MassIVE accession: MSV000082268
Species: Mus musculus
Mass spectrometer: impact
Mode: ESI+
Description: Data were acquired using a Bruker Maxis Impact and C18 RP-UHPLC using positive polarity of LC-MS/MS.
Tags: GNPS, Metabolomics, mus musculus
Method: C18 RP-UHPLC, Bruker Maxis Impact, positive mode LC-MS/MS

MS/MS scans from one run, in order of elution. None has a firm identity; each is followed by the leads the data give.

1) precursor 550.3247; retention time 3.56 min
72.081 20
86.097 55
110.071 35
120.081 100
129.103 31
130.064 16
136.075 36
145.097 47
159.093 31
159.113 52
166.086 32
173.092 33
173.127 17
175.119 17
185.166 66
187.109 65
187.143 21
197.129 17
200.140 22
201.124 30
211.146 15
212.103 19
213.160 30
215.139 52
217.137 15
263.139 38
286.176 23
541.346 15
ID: Ion C27H44N5O7+, likely [M+H]+ of C27H43N5O7; structure open. This scan alone may not settle the call. Confidence 0.92.
Peak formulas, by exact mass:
72.081 = C4H10N+
86.097 = C5H12N+
110.071 = C5H8N3+
129.103 = C6H13N2O+
130.064 = C9H8N+
136.075 = C8H10NO+
145.097 = C6H13N2O2+
159.093 = C10H11N2+
159.113 = C7H15N2O2+
166.086 = C9H12NO2+
173.092 = C7H13N2O3+
175.119 = C6H15N4O2+
185.166 = C10H21N2O+
187.109 = C8H15N2O3+
197.129 = C10H17N2O2+
200.140 = C9H18N3O2+
201.124 = C9H17N2O3+
211.146 = C11H19N2O2+
212.103 = C9H14N3O3+
213.160 = C11H21N2O2+
215.139 = C10H19N2O3+
263.139 = C14H19N2O3+
286.176 = C13H24N3O4+
Ranked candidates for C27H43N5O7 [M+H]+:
CC(C)CC(NC(=O)C(N)C(C)C)C(=O)NC(C(=O)NC(C)C(=O)NC(Cc1ccccc1)C(=O)O)C(C)O (in silico) (13%)
something else (87%)

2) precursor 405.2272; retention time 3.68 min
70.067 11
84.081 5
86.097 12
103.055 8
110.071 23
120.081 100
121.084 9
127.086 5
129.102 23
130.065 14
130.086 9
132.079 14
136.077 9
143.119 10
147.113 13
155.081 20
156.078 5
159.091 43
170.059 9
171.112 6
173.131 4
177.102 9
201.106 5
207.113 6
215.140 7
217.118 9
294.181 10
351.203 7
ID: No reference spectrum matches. No formula scored well. By mass alone: 130.065 C9H8N+, 103.055 C8H7+, 86.097 C5H12N+, 84.081 C5H10N+.

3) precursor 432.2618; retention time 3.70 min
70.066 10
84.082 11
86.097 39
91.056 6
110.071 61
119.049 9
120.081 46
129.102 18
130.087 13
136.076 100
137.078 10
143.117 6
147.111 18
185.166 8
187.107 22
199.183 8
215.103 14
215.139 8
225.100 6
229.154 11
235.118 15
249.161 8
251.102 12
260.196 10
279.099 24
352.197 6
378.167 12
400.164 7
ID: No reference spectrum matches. No formula scored well. By mass alone: 91.056 C7H7+, 86.097 C5H12N+, 84.082 C5H10N+, 70.066 C4H8N+. Possible markers: 86.097 (leucine or isoleucine immonium).

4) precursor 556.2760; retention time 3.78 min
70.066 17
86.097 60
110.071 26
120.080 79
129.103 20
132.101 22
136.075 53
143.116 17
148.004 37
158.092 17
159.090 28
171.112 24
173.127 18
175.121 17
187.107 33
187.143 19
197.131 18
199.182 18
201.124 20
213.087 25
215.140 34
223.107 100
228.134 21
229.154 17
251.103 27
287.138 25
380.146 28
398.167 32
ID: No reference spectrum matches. No formula scored well. By mass alone: 86.097 C5H12N+, 70.066 C4H8N+. Possible markers: 86.097 (leucine or isoleucine immonium), 70.066 (proline immonium).

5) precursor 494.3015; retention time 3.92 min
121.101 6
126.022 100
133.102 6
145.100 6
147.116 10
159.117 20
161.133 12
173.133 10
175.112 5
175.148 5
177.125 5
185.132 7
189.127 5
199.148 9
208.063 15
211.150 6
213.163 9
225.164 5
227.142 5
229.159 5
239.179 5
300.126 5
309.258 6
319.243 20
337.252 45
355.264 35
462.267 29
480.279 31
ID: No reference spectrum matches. No formula scored well. By mass alone: 173.133 C13H17+, 133.102 C10H13+.

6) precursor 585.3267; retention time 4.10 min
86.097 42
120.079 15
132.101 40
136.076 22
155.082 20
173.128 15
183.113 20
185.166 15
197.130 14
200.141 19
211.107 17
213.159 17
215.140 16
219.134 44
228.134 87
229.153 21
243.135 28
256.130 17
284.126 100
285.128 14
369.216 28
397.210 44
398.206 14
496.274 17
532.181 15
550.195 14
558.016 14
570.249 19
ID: Ion formula probably C26H45N6O9+. Confidence 0.69.
Peak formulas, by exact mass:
86.097 = C5H12N+
136.076 = C8H10NO+
155.082 = C7H11N2O2+
183.113 = C9H15N2O2+
185.166 = C10H21N2O+
197.130 = C10H17N2O2+
200.141 = C9H18N3O2+
215.140 = C10H19N2O3+
228.134 = C10H18N3O3+
256.130 = C11H18N3O4+
284.126 = C12H18N3O5+
397.210 = C18H29N4O6+
398.206 = C17H28N5O6+
496.274 = C23H38N5O7+ (C3H7NO2 lost)

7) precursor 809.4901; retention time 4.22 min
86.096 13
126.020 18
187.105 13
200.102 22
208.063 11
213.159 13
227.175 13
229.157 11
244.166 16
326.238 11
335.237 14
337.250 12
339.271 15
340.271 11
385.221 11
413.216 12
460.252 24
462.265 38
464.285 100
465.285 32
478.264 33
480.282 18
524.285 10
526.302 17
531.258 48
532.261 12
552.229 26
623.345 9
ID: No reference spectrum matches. No formula scored well. By mass alone: 126.020 C5H4NO3+, 86.096 C5H12N+.

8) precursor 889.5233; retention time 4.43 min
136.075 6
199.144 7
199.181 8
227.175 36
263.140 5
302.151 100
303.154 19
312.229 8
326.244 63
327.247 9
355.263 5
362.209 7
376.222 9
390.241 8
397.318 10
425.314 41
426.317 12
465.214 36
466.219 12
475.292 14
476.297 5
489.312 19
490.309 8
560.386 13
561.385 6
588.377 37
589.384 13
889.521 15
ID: Tentatively CC(C)CC(N)C(=O)NC(CC(C)C)C(=O)NC(C(=O)NC(C(=O)NC(Cc1ccc(O)cc1)C(=O)N1CCCC1C(=O)NC(Cc1c[nH]c2ccccc12)C(=O)O)C(C)C)C(C)C or a related isomer (C47H68N8O9, [M+H]+). Confidence 0.67.
Peak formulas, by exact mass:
136.075 = C8H10NO+
199.144 = C10H19N2O2+
199.181 = C11H23N2O+
263.140 = C14H19N2O3+
302.151 = C16H20N3O3+
312.229 = C16H30N3O3+
326.244 = C17H32N3O3+
889.521 = C47H69N8O9+ (precursor)
Ranked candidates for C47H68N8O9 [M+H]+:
CC(C)CC(N)C(=O)NC(CC(C)C)C(=O)NC(C(=O)NC(C(=O)NC(Cc1ccc(O)cc1)C(=O)N1CCCC1C(=O)NC(Cc1c[nH]c2ccccc12)C(=O)O)C(C)C)C(C)C (67%)
something else (33%)
